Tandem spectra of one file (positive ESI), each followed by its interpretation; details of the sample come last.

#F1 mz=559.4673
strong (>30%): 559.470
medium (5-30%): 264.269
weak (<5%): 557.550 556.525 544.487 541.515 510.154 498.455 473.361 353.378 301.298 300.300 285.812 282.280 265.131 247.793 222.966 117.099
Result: Best ion formula, uncertain: C34H64NaO4+. Another ion of the same compound would help confirm this. tR 522 s.

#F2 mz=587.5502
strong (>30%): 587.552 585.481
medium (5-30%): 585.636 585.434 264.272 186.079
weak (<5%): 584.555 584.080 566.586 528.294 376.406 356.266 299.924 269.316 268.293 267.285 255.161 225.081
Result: Best ion formula, uncertain: C36H72N2NaO2+. Another ion of the same compound would help confirm this. tR 526 s.

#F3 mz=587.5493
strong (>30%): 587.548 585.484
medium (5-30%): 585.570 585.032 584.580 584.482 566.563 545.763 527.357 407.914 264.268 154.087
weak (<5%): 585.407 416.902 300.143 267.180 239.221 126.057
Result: Best ion formula, uncertain: C36H72N2NaO2+. Another ion of the same compound would help confirm this. tR 527 s.

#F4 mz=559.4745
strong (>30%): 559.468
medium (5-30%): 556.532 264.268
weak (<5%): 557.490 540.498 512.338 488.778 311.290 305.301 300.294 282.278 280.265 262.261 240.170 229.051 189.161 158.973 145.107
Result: Best ion formula, uncertain: C36H63O4+. This scan alone may not settle the call. tR 527 s.

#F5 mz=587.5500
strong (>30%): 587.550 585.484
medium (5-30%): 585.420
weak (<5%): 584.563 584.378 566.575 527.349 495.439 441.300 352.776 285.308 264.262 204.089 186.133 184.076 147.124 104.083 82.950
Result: Best ion formula, uncertain: C36H72N2NaO2+. Another ion of the same compound would help confirm this. tR 527 s.

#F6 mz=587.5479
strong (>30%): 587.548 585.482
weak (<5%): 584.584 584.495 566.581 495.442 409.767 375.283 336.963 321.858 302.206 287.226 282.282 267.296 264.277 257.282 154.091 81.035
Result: Best ion formula, uncertain: C36H72N2NaO2+. Another ion of the same compound would help confirm this. tR 528 s.

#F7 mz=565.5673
strong (>30%): 565.568 [C36H73N2O2+ (precursor)] 310.312 [C20H40NO+] 282.281 [C18H36NO+] 264.268 [C18H34N+]
medium (5-30%): 563.551 563.374 312.317 311.323 300.295 298.276 [C18H36NO2+] 283.283 282.238 281.296 [C18H37N2+] 281.247 [C18H33O2+] 280.263 [C18H34NO+] 267.180 264.219 104.113
Result: Best ion formula, uncertain: C36H73N2O2+. tR 529 s.
Structure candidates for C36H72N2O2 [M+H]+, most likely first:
0.22 N-[2-(hexadecanoylamino)ethyl]octadecanamide, CCCCCCCCCCCCCCCCCC(=O)NCCNC(=O)CCCCCCCCCCCCCCC
0.05 N-[4-(hexadecanoylamino)butyl]hexadecanamide, CCCCCCCCCCCCCCCC(=O)NCCCCNC(=O)CCCCCCCCCCCCCCC
0.73 not listed

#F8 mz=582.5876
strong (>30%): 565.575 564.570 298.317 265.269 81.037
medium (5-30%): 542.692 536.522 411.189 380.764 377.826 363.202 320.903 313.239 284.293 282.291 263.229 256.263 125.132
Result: Best ion formula, uncertain: C37H76NO3+. This scan alone may not settle the call. Much of the strong signal is not assigned to this ion. tR 530 s.

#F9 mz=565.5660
strong (>30%): 565.567 [C36H73N2O2+ (precursor)] 310.311 [C20H40NO+] 309.328 [C20H41N2+] 282.277 [C18H36NO+] 264.270 [C18H34N+]
medium (5-30%): 563.462 562.496 549.551 311.313 300.287 299.305 [C18H39N2O+] 298.272 [C18H36NO2+] 283.284 283.262 [C18H35O2+] 281.296 [C18H37N2+] 266.281 265.269 108.088
Result: Likely N-[2-(hexadecanoylamino)ethyl]octadecanamide, CCCCCCCCCCCCCCCCCC(=O)NCCNC(=O)CCCCCCCCCCCCCCC or a close isomer (C36H72N2O2, [M+H]+). Likely class: Fatty Acyls. This scan alone may not settle the call. tR 530 s.
Structure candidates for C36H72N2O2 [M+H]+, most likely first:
0.74 N-[2-(hexadecanoylamino)ethyl]octadecanamide, CCCCCCCCCCCCCCCCCC(=O)NCCNC(=O)CCCCCCCCCCCCCCC
0.26 not listed

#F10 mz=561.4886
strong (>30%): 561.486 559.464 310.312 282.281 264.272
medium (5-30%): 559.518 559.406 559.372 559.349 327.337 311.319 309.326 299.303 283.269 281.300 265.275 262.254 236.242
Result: Best ion formula, uncertain: C36H65O4+. This scan alone may not settle the call. Much of the strong signal is not assigned to this ion. tR 534 s.

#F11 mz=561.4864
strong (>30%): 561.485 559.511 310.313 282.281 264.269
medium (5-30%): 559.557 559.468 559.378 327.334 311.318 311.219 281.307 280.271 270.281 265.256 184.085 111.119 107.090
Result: Best ion formula, uncertain: C36H65O4+. This scan alone may not settle the call. Much of the strong signal is not assigned to this ion. tR 535 s.

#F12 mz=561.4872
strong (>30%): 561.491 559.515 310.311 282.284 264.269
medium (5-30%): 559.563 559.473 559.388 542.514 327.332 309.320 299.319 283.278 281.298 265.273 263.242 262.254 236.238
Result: Best ion formula, uncertain: C36H65O4+. This scan alone may not settle the call. Much of the strong signal is not assigned to this ion. tR 535 s.

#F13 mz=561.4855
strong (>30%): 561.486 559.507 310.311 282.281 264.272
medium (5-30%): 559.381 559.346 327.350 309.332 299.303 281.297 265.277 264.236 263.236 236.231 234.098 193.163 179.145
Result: Best ion formula, uncertain: C36H65O4+. This scan alone may not settle the call. Much of the strong signal is not assigned to this ion. tR 536 s.

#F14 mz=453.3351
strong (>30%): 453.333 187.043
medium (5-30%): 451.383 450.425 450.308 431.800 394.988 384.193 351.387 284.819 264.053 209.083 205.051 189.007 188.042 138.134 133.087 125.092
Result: Best ion formula, uncertain: C30H45O3+. This scan alone may not settle the call. tR 536 s.

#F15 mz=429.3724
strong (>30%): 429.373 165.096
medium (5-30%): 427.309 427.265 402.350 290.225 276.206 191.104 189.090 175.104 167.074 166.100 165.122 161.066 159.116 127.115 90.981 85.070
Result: Best ion formula, uncertain: C29H49O2+. tR 537 s.

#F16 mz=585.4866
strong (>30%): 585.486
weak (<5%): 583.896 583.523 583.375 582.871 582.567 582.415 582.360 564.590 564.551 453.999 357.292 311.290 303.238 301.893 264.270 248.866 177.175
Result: Best ion formula, uncertain: C38H65O4+. This scan alone may not settle the call. tR 537 s.

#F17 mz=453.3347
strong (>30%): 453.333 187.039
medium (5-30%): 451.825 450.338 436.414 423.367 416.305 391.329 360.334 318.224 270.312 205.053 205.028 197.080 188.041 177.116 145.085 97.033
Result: Best ion formula, uncertain: C30H45O3+. This scan alone may not settle the call. tR 537 s.

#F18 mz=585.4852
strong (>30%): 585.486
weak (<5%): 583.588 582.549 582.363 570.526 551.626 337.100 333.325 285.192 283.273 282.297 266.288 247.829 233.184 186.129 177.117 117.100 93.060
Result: Best ion formula, uncertain: C38H65O4+. This scan alone may not settle the call. tR 538 s.

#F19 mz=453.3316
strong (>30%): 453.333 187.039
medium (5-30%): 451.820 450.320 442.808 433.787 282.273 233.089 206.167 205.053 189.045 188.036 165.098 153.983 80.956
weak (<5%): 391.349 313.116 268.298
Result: Best ion formula, uncertain: C28H46NaO3+. This scan alone may not settle the call. tR 538 s.

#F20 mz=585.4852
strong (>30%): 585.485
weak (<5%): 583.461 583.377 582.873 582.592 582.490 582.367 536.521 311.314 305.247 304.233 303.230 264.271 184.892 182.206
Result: Best ion formula, uncertain: C36H66NaO4+. Another ion of the same compound would help confirm this. tR 541 s.

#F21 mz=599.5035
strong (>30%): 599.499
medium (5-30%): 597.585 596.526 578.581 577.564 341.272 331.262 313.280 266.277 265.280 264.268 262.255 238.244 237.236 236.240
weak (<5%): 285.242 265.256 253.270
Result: Best ion formula, uncertain: C39H67O4+. tR 541 s.

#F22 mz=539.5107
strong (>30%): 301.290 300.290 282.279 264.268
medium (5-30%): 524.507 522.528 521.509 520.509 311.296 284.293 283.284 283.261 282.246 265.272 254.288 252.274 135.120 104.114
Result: Tentative formulas, best first: C33H67N2O3+ (46% of fragment height). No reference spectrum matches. tR 543 s.

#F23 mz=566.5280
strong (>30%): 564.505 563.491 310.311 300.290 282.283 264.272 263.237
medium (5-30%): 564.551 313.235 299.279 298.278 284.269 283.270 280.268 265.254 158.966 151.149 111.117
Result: Fragments with one fitting formula: 151.149 C11H19+, 111.117 C8H15+. No confident formula. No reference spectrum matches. tR 545 s.

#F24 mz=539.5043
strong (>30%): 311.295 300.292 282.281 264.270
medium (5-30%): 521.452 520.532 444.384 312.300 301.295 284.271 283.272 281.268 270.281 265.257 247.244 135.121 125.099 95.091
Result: Best ion formula, uncertain: C34H67O4+. Much of the strong signal is not assigned to this ion. tR 547 s.

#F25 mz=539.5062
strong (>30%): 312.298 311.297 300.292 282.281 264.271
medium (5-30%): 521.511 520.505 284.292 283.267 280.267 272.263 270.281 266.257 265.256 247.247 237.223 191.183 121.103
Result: Best ion formula, uncertain: C34H67O4+. Much of the strong signal is not assigned to this ion. tR 548 s.

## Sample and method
Organism or sample type: Homo sapiens
Acquired on: impact
Preparation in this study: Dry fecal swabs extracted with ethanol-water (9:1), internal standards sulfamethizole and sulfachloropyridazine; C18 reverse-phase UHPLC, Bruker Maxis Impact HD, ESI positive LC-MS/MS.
Clinical group: healthy
Material: feces
Extract: ethanol-water (9:1)
Time: day 6
Method: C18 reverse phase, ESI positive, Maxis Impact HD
Project: Malawi Legume Study
